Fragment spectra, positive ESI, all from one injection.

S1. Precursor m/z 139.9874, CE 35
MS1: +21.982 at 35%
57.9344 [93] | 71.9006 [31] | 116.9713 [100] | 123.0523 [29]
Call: Reads as inorganic or metal-containing ion. Elutes at 9.2 min.

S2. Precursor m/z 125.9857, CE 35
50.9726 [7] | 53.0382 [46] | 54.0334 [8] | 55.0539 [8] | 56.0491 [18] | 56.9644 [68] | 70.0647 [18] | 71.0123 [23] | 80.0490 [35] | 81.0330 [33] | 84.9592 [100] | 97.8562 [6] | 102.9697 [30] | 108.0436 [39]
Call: No confident formula. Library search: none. The spectrum may be mixed. Elutes at 9.2 min.

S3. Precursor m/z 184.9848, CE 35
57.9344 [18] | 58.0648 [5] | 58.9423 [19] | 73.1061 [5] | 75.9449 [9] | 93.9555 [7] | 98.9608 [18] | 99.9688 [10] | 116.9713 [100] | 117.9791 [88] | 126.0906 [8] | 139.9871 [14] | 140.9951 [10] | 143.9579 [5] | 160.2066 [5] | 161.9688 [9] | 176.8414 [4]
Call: Reads as inorganic or metal-containing ion. Elutes at 9.3 min.

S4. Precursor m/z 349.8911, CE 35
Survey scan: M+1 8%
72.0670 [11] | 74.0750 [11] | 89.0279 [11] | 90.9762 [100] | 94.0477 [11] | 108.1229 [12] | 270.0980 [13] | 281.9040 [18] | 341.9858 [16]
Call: Reads as inorganic or metal-containing ion. A better scan would help confirm this. Elutes at 9.3 min.

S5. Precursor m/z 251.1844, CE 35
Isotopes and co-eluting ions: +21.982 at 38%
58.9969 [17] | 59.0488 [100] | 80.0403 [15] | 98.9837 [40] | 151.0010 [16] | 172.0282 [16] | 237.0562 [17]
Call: Ion formula probably C12H27O5+. A better scan would help confirm this. Much of the strong signal is not assigned to this ion. Elutes at 9.2 min.

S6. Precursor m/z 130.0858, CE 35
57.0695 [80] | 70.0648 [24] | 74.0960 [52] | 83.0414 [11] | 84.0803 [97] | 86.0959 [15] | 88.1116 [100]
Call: Likely formula C6H11NO2 ([M+H]+, ion C6H12NO2+). A better scan would help confirm this. The spectrum may be mixed. Elutes at 9.3 min.
Fragment ions: 86.0959: C5H12N+ loss of CO2; 84.0803: C5H10N+ loss of CH2O2; 74.0960: C4H12N+ loss of C2O2; 70.0648: C4H8N+ loss of C2H4O2; 57.0695: C4H9+ loss of C2H3NO2
Structure candidates for C6H11NO2 [M+H]+, most likely first: 2-iminohexanoic acid, CCCCC(=N)C(=O)O, p=0.04; 2-imino-3-methylpentanoic acid, CCC(C)C(=N)C(=O)O, p=0.03; Pipecolic acid, O=C(O)C1CCCCN1, p=0.03; not listed, p=0.90

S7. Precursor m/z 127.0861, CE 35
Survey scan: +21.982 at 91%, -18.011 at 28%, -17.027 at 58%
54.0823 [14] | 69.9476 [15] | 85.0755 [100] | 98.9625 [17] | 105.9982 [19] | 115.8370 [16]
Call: Likely formula C6H10N2O ([M+H]+, ion C6H11N2O+). Elutes at 9.2 min.
Fragment ions: 85.0755: C4H9N2+ loss of C2H2O

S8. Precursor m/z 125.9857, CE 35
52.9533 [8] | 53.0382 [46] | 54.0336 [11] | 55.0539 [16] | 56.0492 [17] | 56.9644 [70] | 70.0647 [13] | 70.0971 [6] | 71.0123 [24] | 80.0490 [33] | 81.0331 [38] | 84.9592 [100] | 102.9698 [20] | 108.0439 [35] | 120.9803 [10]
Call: No confident formula. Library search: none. The spectrum may be mixed. Elutes at 9.2 min.

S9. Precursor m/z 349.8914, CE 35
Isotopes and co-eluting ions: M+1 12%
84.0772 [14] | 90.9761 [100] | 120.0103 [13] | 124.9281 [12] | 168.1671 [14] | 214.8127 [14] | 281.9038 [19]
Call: Reads as inorganic or metal-containing ion. Elutes at 9.2 min.

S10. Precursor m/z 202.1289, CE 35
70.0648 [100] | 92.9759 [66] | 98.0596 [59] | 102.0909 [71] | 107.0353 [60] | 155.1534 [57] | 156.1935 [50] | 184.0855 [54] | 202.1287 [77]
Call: The ion is C7H16N5O2+. Likely class: Carboxylic acids and derivatives. A better scan would help confirm this. The spectrum may be mixed. Elutes at 9.2 min.
Fragment ions: 202.1287: C7H16N5O2+ precursor; 107.0353: C4H3N4+ loss of C3H13NO2; 102.0909: C5H12NO+; 98.0596: C5H8NO+; 70.0648: C4H8N+
Structure candidates for C7H15N5O2 [M+H]+, most likely first: NC(N)=NCCCC(N)C(=O)NC=O (in silico), p=0.13; 5-(diaminomethylideneamino)-2-formamidopentanamide, NC(=O)C(CCCN=C(N)N)NC=O (in silico), p=0.05; not listed, p=0.82

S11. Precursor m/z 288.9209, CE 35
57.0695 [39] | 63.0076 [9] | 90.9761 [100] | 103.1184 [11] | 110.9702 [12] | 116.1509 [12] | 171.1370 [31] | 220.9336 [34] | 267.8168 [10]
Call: No confident formula. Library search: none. Elutes at 9.3 min.

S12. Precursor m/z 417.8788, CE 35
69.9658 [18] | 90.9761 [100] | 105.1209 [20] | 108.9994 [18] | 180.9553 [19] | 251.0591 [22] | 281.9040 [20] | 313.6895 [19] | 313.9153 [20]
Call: Reads as inorganic or metal-containing ion. Elutes at 9.2 min.

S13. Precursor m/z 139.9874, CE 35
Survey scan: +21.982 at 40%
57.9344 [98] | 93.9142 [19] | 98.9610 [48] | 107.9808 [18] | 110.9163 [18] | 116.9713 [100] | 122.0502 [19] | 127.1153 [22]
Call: Reads as inorganic or metal-containing ion. Elutes at 9.2 min.

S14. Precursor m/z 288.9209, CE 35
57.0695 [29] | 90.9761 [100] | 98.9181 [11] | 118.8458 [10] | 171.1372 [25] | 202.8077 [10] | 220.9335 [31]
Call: No confident formula. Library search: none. Elutes at 9.2 min.

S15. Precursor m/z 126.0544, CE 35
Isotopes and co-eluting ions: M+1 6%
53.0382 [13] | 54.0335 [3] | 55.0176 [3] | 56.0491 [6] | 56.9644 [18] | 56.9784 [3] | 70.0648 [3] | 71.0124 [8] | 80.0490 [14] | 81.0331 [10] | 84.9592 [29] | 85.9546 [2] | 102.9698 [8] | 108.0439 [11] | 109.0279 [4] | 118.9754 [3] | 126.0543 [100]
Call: Likely formula C6H7NO2 ([M+H]+, ion C6H8NO2+). Elutes at 9.3 min.
Fragment ions: 126.0543: C6H8NO2+ precursor; 109.0279: C6H5O2+ loss of NH3; 108.0439: C6H6NO+ loss of H2O; 81.0331: C5H5O+ loss of CH3NO; 80.0490: C5H6N+ loss of CH2O2; 71.0124: C3H3O2+ loss of C3H5N; 70.0648: C4H8N+ loss of C2O2; 56.0491: C3H6N+ loss of C3H2O2; 55.0176: C3H3O+ loss of C3H5NO; 54.0335: C3H4N+ loss of C3H4O2; 53.0382: C4H5+ loss of C2H3NO2
Structure candidates for C6H7NO2 [M+H]+, most likely first: 7-methyl-4H-1,4-oxazepin-5-one, CC1=CC(=O)NC=CO1, p=0.09; 2-methyl-4H-1,4-oxazepin-5-one, CC1=CNC(=O)C=CO1, p=0.06; Cc1occc(=O)c1N (in silico), p=0.04; 2-methyl-1,4-oxazepin-6-ol, CC1=CN=CC(O)=CO1, p=0.03; Cc1c(N)occc1=O (in silico), p=0.03; not listed, p=0.75

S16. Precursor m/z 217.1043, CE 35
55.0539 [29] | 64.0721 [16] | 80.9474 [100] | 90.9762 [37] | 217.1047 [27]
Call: Reads as inorganic or metal-containing ion. A better scan would help confirm this. The spectrum may be mixed. Elutes at 9.2 min.

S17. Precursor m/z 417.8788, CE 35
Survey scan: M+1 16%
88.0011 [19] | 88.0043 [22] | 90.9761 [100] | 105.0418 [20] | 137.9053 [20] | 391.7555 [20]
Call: Reads as inorganic or metal-containing ion. A better scan would help confirm this. Elutes at 9.2 min.

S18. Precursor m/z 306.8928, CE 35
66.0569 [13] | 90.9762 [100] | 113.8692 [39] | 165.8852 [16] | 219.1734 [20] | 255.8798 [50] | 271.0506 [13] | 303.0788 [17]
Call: Reads as inorganic or metal-containing ion. Elutes at 9.2 min.

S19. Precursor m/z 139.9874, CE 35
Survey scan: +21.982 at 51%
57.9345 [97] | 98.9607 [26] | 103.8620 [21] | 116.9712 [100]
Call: Reads as inorganic or metal-containing ion. Elutes at 9.3 min.

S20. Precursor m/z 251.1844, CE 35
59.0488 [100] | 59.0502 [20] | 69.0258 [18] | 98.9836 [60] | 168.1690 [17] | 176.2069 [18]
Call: Ion formula probably C12H27O5+. A better scan would help confirm this. Elutes at 9.3 min.

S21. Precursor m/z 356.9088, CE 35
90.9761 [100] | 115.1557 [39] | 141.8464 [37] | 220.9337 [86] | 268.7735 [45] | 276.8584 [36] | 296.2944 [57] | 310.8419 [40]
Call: Reads as inorganic or metal-containing ion. Elutes at 9.2 min.

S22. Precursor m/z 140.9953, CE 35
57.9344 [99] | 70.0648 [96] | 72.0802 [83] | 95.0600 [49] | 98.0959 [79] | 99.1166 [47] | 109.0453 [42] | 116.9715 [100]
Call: Reads as inorganic or metal-containing ion. A better scan would help confirm this. The spectrum may be mixed. Elutes at 9.2 min.

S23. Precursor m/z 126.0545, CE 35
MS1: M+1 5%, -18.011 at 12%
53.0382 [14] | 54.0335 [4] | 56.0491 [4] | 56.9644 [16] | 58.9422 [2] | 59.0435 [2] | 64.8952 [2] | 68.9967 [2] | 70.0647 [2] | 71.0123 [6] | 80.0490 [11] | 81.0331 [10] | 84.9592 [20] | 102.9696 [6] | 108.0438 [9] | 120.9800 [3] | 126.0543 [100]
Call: Likely formula C6H7NO2 ([M+H]+, ion C6H8NO2+). Elutes at 9.3 min.
Fragment ions: 126.0543: C6H8NO2+ precursor; 108.0438: C6H6NO+ loss of H2O; 81.0331: C5H5O+ loss of CH3NO; 80.0490: C5H6N+ loss of CH2O2; 71.0123: C3H3O2+ loss of C3H5N; 70.0647: C4H8N+ loss of C2O2; 68.9967: C3HO2+ loss of C3H7N; 56.0491: C3H6N+ loss of C3H2O2; 54.0335: C3H4N+ loss of C3H4O2; 53.0382: C4H5+ loss of C2H3NO2
Structure candidates for C6H7NO2 [M+H]+, most likely first: 7-methyl-4H-1,4-oxazepin-5-one, CC1=CC(=O)NC=CO1, p=0.09; 2-methyl-4H-1,4-oxazepin-5-one, CC1=CNC(=O)C=CO1, p=0.06; Cc1occc(=O)c1N (in silico), p=0.04; 2-methyl-1,4-oxazepin-6-ol, CC1=CN=CC(O)=CO1, p=0.03; Cc1c(N)occc1=O (in silico), p=0.03; not listed, p=0.75

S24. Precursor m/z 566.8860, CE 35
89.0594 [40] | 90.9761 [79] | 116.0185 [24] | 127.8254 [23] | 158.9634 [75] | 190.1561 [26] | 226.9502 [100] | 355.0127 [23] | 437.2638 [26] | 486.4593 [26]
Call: Reads as inorganic or metal-containing ion. The spectrum may be mixed. Elutes at 9.3 min.

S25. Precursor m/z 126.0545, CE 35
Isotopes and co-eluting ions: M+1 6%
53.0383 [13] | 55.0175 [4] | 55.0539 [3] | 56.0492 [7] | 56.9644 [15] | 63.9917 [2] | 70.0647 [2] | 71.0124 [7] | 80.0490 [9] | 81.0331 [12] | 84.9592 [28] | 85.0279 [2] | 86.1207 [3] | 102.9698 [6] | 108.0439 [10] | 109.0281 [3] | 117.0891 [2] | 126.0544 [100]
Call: Likely formula C6H7NO2 ([M+H]+, ion C6H8NO2+). Elutes at 9.2 min.
Fragment ions: 126.0544: C6H8NO2+ precursor; 109.0281: C6H5O2+ loss of NH3; 108.0439: C6H6NO+ loss of H2O; 85.0279: C4H5O2+ loss of C2H3N; 81.0331: C5H5O+ loss of CH3NO; 80.0490: C5H6N+ loss of CH2O2; 71.0124: C3H3O2+ loss of C3H5N; 70.0647: C4H8N+ loss of C2O2; 56.0492: C3H6N+ loss of C3H2O2; 55.0539: C4H7+ loss of C2HNO2; 55.0175: C3H3O+ loss of C3H5NO; 53.0383: C4H5+ loss of C2H3NO2
Structure candidates for C6H7NO2 [M+H]+, most likely first: 7-methyl-4H-1,4-oxazepin-5-one, CC1=CC(=O)NC=CO1, p=0.09; 2-methyl-4H-1,4-oxazepin-5-one, CC1=CNC(=O)C=CO1, p=0.06; Cc1occc(=O)c1N (in silico), p=0.04; 2-methyl-1,4-oxazepin-6-ol, CC1=CN=CC(O)=CO1, p=0.03; Cc1c(N)occc1=O (in silico), p=0.03; not listed, p=0.75

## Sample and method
Sample origin: Homo sapiens
Acquired on: Obitrap ID-X Tribrid
Study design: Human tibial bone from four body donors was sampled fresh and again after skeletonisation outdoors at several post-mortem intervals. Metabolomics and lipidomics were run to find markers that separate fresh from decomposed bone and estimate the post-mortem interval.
Sample metadata: method: HILIC, positive ESI, metabolomics; clinical group: deceased body donor; material: tibial bone; time: 219 days post-mortem; decomposition stage: Skeletonised
Dataset: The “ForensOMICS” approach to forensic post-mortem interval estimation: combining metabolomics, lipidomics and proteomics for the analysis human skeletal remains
